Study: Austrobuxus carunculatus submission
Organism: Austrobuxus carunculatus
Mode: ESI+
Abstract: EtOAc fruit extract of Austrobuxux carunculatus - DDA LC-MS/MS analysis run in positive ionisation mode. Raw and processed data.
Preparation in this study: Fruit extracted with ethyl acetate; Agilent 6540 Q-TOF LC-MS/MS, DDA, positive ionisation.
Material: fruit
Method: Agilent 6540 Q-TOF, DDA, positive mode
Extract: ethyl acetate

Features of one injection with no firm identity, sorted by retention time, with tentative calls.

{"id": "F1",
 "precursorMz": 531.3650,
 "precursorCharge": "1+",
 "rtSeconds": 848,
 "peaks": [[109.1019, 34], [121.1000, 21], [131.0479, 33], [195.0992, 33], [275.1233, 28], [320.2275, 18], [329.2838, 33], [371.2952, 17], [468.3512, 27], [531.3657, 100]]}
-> Ion formula probably C30H52NaO6+. Confidence 0.81.
Assigned peaks: 109.1019 C8H13+; 195.0992 C9H16NaO3+; 329.2838 C23H37O+; 371.2952 C25H39O2+ (C5H13NaO4 lost); 531.3657 C30H52NaO6+ (precursor)

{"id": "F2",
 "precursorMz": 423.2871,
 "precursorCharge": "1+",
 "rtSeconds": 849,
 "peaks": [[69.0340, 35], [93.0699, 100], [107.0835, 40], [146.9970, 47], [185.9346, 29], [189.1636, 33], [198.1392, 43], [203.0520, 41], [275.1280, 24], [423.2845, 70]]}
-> [M+Na]+ of C26H40O3; best candidate, uncertain: testosterone enanthate, CCCCCCC(=O)OC1CCC2C3CCC4=CC(=O)CCC4(C)C3CCC12C. Confidence 0.61.
Assigned peaks: 69.0340 C4H5O+; 93.0699 C7H9+; 189.1636 C14H21+; 198.1392 C15H18+•; 423.2845 C26H40NaO3+ (precursor)
Chance of each structure for C26H40O3 [M+Na]+: testosterone enanthate, CCCCCCC(=O)OC1CCC2C3CCC4=CC(=O)CCC4(C)C3CCC12C, p=0.61; not listed, p=0.39

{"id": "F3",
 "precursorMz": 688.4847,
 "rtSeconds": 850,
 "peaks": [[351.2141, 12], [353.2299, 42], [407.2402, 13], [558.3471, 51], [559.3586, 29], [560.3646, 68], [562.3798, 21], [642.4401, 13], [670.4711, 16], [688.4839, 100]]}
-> Losses from the precursor: C2H6O to 642.4401.

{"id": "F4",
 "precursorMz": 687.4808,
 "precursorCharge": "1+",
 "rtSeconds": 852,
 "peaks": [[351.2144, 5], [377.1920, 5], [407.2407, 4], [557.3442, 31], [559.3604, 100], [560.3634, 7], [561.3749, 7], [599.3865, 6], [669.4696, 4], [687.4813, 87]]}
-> Tentative formulas, best first: C39H68NaO8+, score 0.39.

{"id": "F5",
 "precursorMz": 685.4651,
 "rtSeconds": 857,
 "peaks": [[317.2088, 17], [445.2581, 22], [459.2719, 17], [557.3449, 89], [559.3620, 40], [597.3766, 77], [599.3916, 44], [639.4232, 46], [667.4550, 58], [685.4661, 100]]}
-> Losses from the precursor: H2O to 667.4550, C2H6O to 639.4232.

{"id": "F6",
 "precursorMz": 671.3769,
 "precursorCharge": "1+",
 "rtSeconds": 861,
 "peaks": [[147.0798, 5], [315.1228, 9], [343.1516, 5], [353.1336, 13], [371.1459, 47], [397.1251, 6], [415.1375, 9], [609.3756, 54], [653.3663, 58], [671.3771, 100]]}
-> C36H56NaO10+; most likely C36H56O10 as [M+Na]+. No structure assigned. Likely class: Prenol lipids. Confidence 0.90.
Assigned peaks: 147.0798 C10H11O+; 315.1228 C18H19O5+; 343.1516 C18H24NaO5+; 371.1459 C19H24NaO6+; 397.1251 C20H22NaO7+; 415.1375 C20H24NaO8+; 609.3756 C35H54NaO7+ (CH2O3 lost); 653.3663 C36H54NaO9+ (H2O lost); 671.3771 C36H56NaO10+ (precursor)

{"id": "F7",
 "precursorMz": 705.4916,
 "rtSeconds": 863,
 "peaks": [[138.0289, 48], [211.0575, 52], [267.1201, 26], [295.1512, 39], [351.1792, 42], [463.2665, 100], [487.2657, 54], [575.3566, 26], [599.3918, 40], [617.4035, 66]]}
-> Unknown.

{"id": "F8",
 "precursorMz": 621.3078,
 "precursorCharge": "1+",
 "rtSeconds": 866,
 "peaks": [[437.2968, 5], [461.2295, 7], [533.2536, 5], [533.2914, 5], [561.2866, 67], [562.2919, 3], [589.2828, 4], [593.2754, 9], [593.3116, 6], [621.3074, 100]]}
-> C37H41N4O5+; most likely C37H40N4O5 as [M+H]+. No structure assigned.

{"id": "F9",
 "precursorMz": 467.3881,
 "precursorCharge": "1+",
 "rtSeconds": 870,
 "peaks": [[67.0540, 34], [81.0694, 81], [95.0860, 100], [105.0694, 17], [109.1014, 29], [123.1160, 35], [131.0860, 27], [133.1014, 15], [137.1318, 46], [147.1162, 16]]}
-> C32H51O2+; most likely C32H50O2 as [M+H]+. No structure assigned. Likely class: Prenol lipids. Confidence 0.80.
Assigned peaks: 67.0540 C5H7+; 81.0694 C6H9+; 95.0860 C7H11+; 105.0694 C8H9+; 109.1014 C8H13+; 123.1160 C9H15+; 131.0860 C10H11+; 133.1014 C10H13+; 137.1318 C10H17+; 147.1162 C11H15+

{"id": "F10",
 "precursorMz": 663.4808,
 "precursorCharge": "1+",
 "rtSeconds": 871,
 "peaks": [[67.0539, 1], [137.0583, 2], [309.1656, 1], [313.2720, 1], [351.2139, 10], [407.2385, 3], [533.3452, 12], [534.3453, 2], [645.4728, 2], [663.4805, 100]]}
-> Ion formula probably C37H68NaO8+. Confidence 0.68.
Assigned peaks: 67.0539 C5H7+; 351.2139 C18H32NaO5+; 407.2385 C21H36NaO6+; 533.3452 C29H50NaO7+ (C8H18O lost); 663.4805 C37H68NaO8+ (precursor)

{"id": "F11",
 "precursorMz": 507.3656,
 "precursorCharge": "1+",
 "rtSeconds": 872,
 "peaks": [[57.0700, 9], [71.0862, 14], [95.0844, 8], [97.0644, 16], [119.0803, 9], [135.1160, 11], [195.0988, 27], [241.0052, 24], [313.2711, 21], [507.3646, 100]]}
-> Ion formula probably C28H52NaO6+.
Assigned peaks: 57.0700 C4H9+; 71.0862 C5H11+; 95.0844 C7H11+; 97.0644 C6H9O+; 135.1160 C10H15+; 195.0988 C9H16NaO3+; 507.3646 C28H52NaO6+ (precursor)

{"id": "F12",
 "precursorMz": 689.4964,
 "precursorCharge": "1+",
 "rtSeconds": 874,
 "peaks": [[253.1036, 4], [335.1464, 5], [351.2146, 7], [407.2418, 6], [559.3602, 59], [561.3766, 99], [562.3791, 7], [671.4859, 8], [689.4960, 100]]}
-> Tentative formulas, best first: C39H70NaO8+, score 0.42.

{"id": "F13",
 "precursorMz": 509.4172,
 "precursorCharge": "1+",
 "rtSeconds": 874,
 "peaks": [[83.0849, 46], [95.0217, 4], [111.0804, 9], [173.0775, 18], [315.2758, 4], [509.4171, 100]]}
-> By mass alone: 111.0804 C7H11O+, 83.0849 C6H11+.

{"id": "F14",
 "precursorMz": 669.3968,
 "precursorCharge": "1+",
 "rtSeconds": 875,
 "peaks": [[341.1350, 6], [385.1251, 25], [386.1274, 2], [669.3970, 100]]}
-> C37H58NaO9+; most likely C37H58O9 as [M+Na]+. No structure assigned. Confidence 0.84.
Assigned peaks: 341.1350 C18H22NaO5+; 385.1251 C19H22NaO7+; 669.3970 C37H58NaO9+ (precursor)

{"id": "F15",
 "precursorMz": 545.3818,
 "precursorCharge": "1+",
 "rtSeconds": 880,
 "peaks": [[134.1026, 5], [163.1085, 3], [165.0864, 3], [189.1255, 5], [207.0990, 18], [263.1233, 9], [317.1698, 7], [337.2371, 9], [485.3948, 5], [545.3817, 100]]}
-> Ion formula probably C31H54NaO6+. Confidence 0.64.
Assigned peaks: 163.1085 C9H16NaO+; 189.1255 C11H18NaO+; 207.0990 C10H16NaO3+; 337.2371 C20H33O4+; 545.3817 C31H54NaO6+ (precursor)
